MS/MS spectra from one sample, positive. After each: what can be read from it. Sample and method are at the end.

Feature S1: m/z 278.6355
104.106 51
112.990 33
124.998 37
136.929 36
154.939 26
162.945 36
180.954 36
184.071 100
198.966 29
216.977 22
No annotation. Retention 360 s.

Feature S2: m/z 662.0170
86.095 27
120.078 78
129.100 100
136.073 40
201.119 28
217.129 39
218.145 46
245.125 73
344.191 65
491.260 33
Small ions: 86.095 C5H12N+. Often a marker: 86.095 (leucine or isoleucine immonium); isomers are possible. Retention 254 s.

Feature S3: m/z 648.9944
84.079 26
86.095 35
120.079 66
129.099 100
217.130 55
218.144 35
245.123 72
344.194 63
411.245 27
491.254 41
Small ions: 86.095 C5H12N+, 84.079 C5H10N+. Often a marker: 86.095 (leucine or isoleucine immonium), 84.079 (lysine or pipecolate immonium); isomers are possible. Retention 249 s.

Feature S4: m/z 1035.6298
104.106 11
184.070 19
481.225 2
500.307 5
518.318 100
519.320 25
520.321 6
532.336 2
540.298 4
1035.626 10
Tentative composition C52H97N2O14P2+. Class: Glycerophospholipids. Retention 361 s.
Peak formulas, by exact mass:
- 1035.626 = C52H97N2O14P2+ (precursor)
- 104.106 = C5H14NO+

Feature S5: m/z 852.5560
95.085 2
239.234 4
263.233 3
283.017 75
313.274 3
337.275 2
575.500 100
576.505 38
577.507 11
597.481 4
Tentative composition C43H83NO13P+. Retention 544 s.
Peak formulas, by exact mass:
- 575.500 = C37H67O4+

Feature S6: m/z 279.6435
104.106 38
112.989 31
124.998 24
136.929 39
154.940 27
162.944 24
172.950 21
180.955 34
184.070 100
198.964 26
No annotation. Retention 378 s.

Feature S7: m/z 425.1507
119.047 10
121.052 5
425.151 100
Ion C22H26NaO7+, likely [M+Na]+ of C22H26O7; structure open. Another ion of the same compound would help confirm this. Retention 304 s.
Peak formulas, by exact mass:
- 425.151 = C22H26NaO7+ (precursor)
- 119.047 = C6H8NaO+

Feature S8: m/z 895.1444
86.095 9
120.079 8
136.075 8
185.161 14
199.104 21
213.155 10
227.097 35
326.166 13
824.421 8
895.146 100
Small ions: 86.095 C5H12N+. Often a marker: 86.095 (leucine or isoleucine immonium); isomers are possible. Retention 270 s.

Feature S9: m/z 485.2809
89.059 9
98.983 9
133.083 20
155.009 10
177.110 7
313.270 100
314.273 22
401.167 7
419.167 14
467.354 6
Probably LPG 16:0, C22H45O9P, as [M+H]+. Retention 394 s.
Peak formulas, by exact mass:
- 313.270 = C19H37O3+
- 177.110 = C8H17O4+
- 155.009 = C3H8O5P+
- 98.983 = H4O4P+
- 89.059 = C4H9O2+

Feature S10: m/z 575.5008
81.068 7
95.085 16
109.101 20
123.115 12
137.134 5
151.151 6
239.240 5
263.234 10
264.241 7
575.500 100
Tentative composition C37H67O4+. Retention 543 s.
Peak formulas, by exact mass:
- 575.500 = C37H67O4+ (precursor)
- 263.234 = C18H31O+
- 123.115 = C9H15+
- 109.101 = C8H13+
- 95.085 = C7H11+

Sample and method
Species: Solanum tuberosum
MS platform: maXis
Preparation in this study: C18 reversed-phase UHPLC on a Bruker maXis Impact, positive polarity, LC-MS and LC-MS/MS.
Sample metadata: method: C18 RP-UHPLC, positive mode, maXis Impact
Study: Food potato 2018
